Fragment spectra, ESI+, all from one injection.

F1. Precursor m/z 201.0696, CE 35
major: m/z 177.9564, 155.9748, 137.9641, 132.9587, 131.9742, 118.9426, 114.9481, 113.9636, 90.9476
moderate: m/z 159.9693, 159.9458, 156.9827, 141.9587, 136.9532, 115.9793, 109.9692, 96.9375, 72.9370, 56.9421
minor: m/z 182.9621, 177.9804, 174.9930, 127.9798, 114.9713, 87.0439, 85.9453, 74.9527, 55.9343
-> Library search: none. Formula: undetermined. Small ions: 87.0439 C4H7O2+. The spectrum may be mixed. RT = 0.0 min

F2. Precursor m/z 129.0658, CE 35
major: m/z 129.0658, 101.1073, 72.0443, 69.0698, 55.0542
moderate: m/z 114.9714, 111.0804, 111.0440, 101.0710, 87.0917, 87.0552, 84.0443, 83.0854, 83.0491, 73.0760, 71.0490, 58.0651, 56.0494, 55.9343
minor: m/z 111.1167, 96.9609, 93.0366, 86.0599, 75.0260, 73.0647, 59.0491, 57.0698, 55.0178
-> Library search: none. Candidate ion formulas, none certain: C5H9N2O2+ 0.85. The first would be C5H8N2O2 as [M+H]+. Mass differences fit CO to 101.0710, CH3NO to 84.0443. Small ions: 73.0760 C3H9N2+, 72.0443 C3H6NO+, 55.0542 C4H7+. The spectrum may be mixed. RT = 0.6 min

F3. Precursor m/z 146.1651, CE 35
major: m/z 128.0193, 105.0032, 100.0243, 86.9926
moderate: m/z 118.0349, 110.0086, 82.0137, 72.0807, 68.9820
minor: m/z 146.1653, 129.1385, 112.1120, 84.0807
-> Composition C7H20N3+; not identified further. Much of the strong signal is not assigned to this ion. The spectrum may be mixed. RT = 0.8 min

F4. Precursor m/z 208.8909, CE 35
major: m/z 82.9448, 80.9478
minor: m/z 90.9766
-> Reads as inorganic or metal-containing ion. Estimated probability 0.80. RT = 1.0 min

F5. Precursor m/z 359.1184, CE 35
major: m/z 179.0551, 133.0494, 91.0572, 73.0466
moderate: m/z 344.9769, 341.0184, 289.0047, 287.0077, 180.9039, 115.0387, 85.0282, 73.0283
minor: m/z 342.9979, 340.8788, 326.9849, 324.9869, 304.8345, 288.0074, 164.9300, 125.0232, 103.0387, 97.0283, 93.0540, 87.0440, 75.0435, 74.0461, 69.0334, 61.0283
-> Tentatively Lactobionic acid, O=C(O)C(O)C(O)C(OC1OC(CO)C(O)C(O)C1O)C(O)CO or a related isomer (C12H22O12, [M+H]+). Another ion of the same compound would help confirm this. Estimated probability 0.55. RT = 1.1 min

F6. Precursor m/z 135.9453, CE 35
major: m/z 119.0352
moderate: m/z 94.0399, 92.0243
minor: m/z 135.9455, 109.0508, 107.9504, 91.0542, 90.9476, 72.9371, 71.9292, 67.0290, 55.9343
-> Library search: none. Formula: undetermined. The spectrum may be mixed. RT = 1.4 min

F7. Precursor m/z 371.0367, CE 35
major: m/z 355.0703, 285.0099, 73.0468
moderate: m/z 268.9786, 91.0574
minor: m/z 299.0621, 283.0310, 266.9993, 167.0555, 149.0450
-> Composition C10H13N4NaO8P+; not identified further. Another ion of the same compound would help confirm this. Much of the strong signal is not assigned to this ion. The spectrum may be mixed. RT = 1.6 min

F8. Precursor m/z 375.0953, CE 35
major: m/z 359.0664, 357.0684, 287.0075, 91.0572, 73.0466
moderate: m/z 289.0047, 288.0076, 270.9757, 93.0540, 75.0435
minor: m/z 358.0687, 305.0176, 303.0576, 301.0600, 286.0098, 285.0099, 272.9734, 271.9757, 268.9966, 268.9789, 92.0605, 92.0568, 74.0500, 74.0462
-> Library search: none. Formula: undetermined. Small ions: 93.0540 C3H9O3+, 75.0435 C3H7O2+. RT = 2.1 min

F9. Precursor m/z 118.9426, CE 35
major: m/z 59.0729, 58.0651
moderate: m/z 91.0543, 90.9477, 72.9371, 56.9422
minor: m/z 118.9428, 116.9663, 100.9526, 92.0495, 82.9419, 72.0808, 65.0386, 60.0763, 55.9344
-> Reads as iron adduct ion (FeCH3O3+). A better scan would help confirm this. Estimated probability 0.95. RT = 2.1 min

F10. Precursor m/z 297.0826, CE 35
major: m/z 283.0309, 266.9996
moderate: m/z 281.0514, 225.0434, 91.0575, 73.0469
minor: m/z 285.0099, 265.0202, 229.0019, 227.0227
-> Reads as siloxane background ion. Estimated probability 0.95. RT = 2.2 min

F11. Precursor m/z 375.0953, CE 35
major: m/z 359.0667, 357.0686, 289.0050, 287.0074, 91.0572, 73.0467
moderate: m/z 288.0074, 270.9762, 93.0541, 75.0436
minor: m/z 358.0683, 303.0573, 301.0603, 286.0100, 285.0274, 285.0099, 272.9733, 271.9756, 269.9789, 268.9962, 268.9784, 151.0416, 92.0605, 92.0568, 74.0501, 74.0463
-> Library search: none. Formula: undetermined. Small ions: 93.0541 C3H9O3+, 75.0436 C3H7O2+. RT = 2.5 min

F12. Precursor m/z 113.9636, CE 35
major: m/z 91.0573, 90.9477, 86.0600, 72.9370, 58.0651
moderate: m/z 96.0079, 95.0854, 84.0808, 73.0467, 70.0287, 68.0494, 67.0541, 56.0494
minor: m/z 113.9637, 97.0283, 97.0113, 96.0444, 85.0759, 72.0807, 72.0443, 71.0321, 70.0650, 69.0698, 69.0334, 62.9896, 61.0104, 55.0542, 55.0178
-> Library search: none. Formula: undetermined. The spectrum may be mixed. RT = 2.8 min

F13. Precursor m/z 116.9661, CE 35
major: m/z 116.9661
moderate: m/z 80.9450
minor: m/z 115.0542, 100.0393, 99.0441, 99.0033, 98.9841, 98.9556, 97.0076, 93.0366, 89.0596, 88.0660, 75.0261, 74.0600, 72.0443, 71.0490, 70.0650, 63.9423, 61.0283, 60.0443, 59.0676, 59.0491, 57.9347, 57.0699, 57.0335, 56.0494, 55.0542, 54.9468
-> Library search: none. Formula: undetermined. Mass differences fit H2O to 98.9556, 2 H2O to 80.9450. RT = 3.8 min

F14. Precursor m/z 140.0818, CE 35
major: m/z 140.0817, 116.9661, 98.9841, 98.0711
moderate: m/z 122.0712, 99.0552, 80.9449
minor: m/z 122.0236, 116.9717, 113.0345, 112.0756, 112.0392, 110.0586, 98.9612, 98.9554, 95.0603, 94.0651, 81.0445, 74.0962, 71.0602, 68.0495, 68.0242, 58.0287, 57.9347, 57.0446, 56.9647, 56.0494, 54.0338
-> Ion formula probably C6H10N3O+. The spectrum may be mixed. RT = 4.7 min

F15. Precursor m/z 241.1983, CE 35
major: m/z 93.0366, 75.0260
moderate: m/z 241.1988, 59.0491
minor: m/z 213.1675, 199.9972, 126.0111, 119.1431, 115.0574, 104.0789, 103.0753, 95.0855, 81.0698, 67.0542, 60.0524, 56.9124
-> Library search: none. Formula: undetermined. Mass differences fit C2H4 to 213.1675. RT = 5.2 min

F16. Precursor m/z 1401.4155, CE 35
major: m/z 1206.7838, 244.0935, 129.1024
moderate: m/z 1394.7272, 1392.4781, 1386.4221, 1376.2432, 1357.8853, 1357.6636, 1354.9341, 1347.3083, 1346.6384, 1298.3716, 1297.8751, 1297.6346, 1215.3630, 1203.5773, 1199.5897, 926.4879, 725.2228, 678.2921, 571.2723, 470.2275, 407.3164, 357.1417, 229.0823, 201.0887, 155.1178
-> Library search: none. Formula: undetermined. Small ions: 155.1178 C8H15N2O+, 129.1024 C6H13N2O+. The spectrum may be mixed. RT = 6.0 min

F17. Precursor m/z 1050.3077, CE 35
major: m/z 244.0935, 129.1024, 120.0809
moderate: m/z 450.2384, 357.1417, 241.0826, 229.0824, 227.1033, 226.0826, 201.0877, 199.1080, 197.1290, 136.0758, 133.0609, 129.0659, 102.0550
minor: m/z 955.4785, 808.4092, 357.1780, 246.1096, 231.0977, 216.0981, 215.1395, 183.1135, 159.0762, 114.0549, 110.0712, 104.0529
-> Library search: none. Formula: undetermined. Small ions: 136.0758 C8H10NO+, 129.1024 C6H13N2O+, 120.0809 C8H10N+. Often a marker: 136.0758 (tyrosine immonium), 120.0809 (phenylalanine immonium); isomers are possible. The spectrum may be mixed. RT = 6.1 min

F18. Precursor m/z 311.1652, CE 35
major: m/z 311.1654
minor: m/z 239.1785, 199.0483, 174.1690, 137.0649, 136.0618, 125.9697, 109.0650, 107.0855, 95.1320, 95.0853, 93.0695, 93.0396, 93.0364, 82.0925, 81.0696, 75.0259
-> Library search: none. Candidate ion formulas, none certain: C13H23N6OS+ 0.39. Small ions: 136.0618 C5H6N5+, 107.0855 C8H11+, 95.0853 C7H11+. Often a marker: 136.0618 (protonated adenine); isomers are possible. RT = 7.1 min

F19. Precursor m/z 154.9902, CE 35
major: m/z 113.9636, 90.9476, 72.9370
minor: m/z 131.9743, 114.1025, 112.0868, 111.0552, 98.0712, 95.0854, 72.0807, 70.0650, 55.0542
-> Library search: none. Formula: undetermined. The spectrum may be mixed. RT = 8.2 min

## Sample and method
Species: Homo sapiens
Instrument: Thermo Orbitrap Fusion Lumos Tribrid
Method: reversed-phase positive mode
Material: pre-infusion CD19 CAR-T cells
Clinical group: leukemia
Run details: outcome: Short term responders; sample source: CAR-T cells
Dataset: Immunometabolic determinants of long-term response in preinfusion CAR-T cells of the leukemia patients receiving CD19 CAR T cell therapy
